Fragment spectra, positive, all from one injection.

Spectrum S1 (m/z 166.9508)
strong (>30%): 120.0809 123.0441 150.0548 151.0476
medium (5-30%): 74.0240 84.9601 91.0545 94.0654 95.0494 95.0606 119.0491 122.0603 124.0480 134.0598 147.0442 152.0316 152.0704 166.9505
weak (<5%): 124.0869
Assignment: Unknown. Observed at 0.3 min.

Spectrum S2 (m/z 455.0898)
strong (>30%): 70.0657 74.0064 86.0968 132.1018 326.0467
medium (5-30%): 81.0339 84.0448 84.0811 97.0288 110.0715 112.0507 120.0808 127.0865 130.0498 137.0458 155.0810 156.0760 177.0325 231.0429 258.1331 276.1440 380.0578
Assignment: Neutral losses: C2H5NO2 to 380.0578, C5H7NO3 to 326.0467. Low-mass fragments fit 130.0498 C5H8NO3+, 120.0808 C8H10N+, 112.0507 C4H6N3O+, 110.0715 C5H8N3+, 97.0288 C5H5O2+, 86.0968 C5H12N+, 84.0811 C5H10N+, 84.0448 C4H6NO+, 81.0339 C5H5O+, 70.0657 C4H8N+. Tentative formulas, best first: C14H23N4O9S2+ (97% of fragment height). Observed at 0.5 min.

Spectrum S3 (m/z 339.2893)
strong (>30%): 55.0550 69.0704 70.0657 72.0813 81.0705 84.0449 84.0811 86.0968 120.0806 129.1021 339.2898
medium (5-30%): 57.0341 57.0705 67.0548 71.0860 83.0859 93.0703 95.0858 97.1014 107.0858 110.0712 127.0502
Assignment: Low-mass fragments fit 127.0502 C5H7N2O2+, 120.0806 C8H10N+, 110.0712 C5H8N3+, 107.0858 C8H11+, 97.1014 C7H13+, 95.0858 C7H11+, 93.0703 C7H9+, 86.0968 C5H12N+, 84.0811 C5H10N+, 84.0449 C4H6NO+, 83.0859 C6H11+, 81.0705 C6H9+, 72.0813 C4H10N+, 71.0860 C5H11+, 70.0657 C4H8N+, 69.0704 C5H9+, 67.0548 C5H7+, 57.0705 C4H9+, 57.0341 C3H5O+, 55.0550 C4H7+. Observed at 1.7 min.

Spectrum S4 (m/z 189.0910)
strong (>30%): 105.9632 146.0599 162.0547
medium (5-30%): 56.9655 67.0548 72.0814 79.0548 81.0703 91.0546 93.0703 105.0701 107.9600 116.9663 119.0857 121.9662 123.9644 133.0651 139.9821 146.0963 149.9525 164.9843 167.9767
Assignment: Low-mass fragments fit 119.0857 C9H11+, 105.0701 C8H9+, 93.0703 C7H9+, 91.0546 C7H7+, 81.0703 C6H9+, 79.0548 C6H7+, 72.0814 C4H10N+, 67.0548 C5H7+. Observed at 1.9 min.

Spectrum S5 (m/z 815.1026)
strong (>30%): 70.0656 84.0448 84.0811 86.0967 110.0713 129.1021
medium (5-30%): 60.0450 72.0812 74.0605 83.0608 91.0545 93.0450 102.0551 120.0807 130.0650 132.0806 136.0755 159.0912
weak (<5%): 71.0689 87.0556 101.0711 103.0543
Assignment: Low-mass fragments fit 159.0912 C10H11N2+, 132.0806 C9H10N+, 130.0650 C9H8N+, 120.0807 C8H10N+, 110.0713 C5H8N3+, 102.0551 C4H8NO2+, 93.0450 C5H5N2+, 91.0545 C7H7+, 86.0967 C5H12N+, 84.0811 C5H10N+, 84.0448 C4H6NO+, 83.0608 C4H7N2+, 74.0605 C3H8NO+, 72.0812 C4H10N+, 70.0656 C4H8N+, 60.0450 C2H6NO+. Observed at 2.5 min.

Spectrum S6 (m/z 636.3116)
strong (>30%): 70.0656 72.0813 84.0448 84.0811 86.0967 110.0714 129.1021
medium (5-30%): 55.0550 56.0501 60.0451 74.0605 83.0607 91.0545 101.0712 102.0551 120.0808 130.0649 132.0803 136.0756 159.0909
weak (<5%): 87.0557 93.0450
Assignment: Low-mass fragments fit 132.0803 C9H10N+, 130.0649 C9H8N+, 120.0808 C8H10N+, 110.0714 C5H8N3+, 102.0551 C4H8NO2+, 101.0712 C4H9N2O+, 91.0545 C7H7+, 86.0967 C5H12N+, 84.0811 C5H10N+, 84.0448 C4H6NO+, 83.0607 C4H7N2+, 74.0605 C3H8NO+, 72.0813 C4H10N+, 70.0656 C4H8N+, 60.0451 C2H6NO+, 56.0501 C3H6N+, 55.0550 C4H7+. Observed at 2.5 min.

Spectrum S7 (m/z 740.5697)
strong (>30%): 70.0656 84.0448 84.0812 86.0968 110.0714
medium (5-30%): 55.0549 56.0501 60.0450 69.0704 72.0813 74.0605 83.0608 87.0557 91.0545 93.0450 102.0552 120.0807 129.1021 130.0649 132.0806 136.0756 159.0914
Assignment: Low-mass fragments fit 159.0914 C10H11N2+, 132.0806 C9H10N+, 130.0649 C9H8N+, 120.0807 C8H10N+, 110.0714 C5H8N3+, 102.0552 C4H8NO2+, 93.0450 C5H5N2+, 91.0545 C7H7+, 87.0557 C3H7N2O+, 86.0968 C5H12N+, 84.0812 C5H10N+, 84.0448 C4H6NO+, 83.0608 C4H7N2+, 74.0605 C3H8NO+, 72.0813 C4H10N+, 70.0656 C4H8N+, 69.0704 C5H9+, 60.0450 C2H6NO+, 56.0501 C3H6N+, 55.0549 C4H7+. Observed at 2.5 min.

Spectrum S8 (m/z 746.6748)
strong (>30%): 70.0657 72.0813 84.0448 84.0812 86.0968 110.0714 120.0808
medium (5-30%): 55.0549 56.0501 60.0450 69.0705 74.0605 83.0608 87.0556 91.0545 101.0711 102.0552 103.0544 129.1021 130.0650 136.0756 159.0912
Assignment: Low-mass fragments fit 159.0912 C10H11N2+, 130.0650 C9H8N+, 120.0808 C8H10N+, 110.0714 C5H8N3+, 103.0544 C8H7+, 102.0552 C4H8NO2+, 101.0711 C4H9N2O+, 91.0545 C7H7+, 87.0556 C3H7N2O+, 86.0968 C5H12N+, 84.0812 C5H10N+, 84.0448 C4H6NO+, 83.0608 C4H7N2+, 74.0605 C3H8NO+, 72.0813 C4H10N+, 70.0657 C4H8N+, 69.0705 C5H9+, 60.0450 C2H6NO+, 56.0501 C3H6N+, 55.0549 C4H7+. Tentative formulas, best first: C46H88N3O4+ (100% of fragment height). Observed at 2.5 min.

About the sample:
Species: Mus musculus
Instrument: Q Exactive Plus
Treatment: infected, vehicle (water)
Time: 17 days after infection
Material: liver
Health: acute Chagas disease
Method: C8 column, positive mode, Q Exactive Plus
Strain: C3H/HeJ
Study: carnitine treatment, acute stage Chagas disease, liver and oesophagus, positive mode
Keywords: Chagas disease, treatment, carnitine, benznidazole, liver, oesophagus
